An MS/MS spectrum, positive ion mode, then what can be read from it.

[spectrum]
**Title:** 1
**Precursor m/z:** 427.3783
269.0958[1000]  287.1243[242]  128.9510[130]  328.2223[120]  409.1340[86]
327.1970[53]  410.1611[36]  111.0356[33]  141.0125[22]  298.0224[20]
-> Ion formula C26H51O4+; adduct and structure open. This scan alone may not settle the call. Much of the strong signal is not assigned to this ion. It comes off at 219 s.

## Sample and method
Source: Homo sapiens
Instrument: LTQ Orbitrap Velos
Preparation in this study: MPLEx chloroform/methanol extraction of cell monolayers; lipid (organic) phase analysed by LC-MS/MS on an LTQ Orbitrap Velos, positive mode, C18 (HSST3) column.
Strain: Calu-3
Treatment: pandemic H1N1 influenza virus (Cal04)
Method: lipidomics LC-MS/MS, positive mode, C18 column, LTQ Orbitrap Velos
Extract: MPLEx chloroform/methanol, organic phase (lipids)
Time: 12 h
Material: cultured lung cells, lipid extract
Dataset: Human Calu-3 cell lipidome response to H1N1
Tags: omics, lipidomics, H7N9
